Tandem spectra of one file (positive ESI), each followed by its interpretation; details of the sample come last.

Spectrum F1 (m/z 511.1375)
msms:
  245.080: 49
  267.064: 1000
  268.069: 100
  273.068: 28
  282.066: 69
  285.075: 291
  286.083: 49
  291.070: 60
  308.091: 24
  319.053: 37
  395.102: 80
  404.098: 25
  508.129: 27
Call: Ion formula probably C28H24NaO8+. It comes off at 274 s.
Annotated peaks: m/z 267.064 C14H12NaO4+

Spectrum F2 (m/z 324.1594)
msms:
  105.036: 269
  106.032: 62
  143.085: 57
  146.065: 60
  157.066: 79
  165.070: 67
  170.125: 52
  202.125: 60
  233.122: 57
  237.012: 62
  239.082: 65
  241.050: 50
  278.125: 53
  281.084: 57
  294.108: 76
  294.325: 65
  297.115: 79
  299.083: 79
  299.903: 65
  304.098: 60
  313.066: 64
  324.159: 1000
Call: Ion formula probably C20H22NO3+. This scan alone may not settle the call. It comes off at 270 s.

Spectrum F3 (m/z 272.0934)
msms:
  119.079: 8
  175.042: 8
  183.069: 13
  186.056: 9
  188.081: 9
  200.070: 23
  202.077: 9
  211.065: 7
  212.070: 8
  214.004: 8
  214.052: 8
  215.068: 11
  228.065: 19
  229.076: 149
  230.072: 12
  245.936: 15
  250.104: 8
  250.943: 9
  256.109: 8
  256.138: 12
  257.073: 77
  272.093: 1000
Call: C15H14NO4+; most likely C15H13NO4 as [M+H]+. No structure assigned. This scan alone may not settle the call. It comes off at 270 s.
Annotated peaks: m/z 186.056 C11H8NO2+; m/z 200.070 C12H10NO2+; m/z 212.070 C13H10NO2+; m/z 214.052 C12H8NO3+; m/z 272.093 precursor

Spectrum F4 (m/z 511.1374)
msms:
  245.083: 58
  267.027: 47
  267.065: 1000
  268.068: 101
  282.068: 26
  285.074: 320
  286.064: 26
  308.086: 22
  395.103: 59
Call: Ion formula probably C28H24NaO8+. It comes off at 273 s.
Annotated peaks: m/z 245.083 C14H13O4+; m/z 267.027 C13H8NaO5+; m/z 285.074 C14H14NaO5+

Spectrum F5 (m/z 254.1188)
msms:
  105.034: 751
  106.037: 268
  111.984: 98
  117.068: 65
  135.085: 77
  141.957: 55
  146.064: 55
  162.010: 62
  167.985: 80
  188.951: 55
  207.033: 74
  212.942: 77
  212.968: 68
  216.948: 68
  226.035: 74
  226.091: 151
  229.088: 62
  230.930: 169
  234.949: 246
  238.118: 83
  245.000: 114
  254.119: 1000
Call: Ion formula probably C16H16NO2+. This scan alone may not settle the call. It comes off at 268 s.

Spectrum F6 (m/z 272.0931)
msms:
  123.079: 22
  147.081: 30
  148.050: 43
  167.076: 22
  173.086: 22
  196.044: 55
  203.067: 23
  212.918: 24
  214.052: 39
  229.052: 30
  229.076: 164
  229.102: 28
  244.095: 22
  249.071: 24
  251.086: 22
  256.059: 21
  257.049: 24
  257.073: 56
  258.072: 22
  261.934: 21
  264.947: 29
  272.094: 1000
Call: The ion is C15H14NO4+. This scan alone may not settle the call. It comes off at 271 s.

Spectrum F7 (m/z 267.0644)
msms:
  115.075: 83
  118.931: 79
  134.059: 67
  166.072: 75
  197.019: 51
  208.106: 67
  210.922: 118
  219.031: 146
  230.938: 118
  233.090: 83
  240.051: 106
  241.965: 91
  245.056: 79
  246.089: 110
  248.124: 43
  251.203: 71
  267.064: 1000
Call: Ion formula probably C14H12NaO4+. This ion alone may not settle the call. It comes off at 273 s.

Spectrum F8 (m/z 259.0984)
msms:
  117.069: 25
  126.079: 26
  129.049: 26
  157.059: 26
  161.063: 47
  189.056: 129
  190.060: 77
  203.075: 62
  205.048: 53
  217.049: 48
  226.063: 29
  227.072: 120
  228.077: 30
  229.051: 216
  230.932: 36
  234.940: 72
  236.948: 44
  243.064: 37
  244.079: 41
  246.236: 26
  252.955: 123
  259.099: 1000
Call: The ion is C15H15O4+. This scan alone may not settle the call. It comes off at 273 s.

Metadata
Sample origin: Citrus sinensis
MS platform: maXis 4G
Preparation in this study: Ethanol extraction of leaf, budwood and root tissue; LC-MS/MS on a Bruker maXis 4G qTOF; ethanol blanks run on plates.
Run details: strain: Hamlin scion; material: Roots; setting: orchard grove; genotype: rootstock Swingle; health: Sick; extract: ethanol; disease rating: 3.5
Project: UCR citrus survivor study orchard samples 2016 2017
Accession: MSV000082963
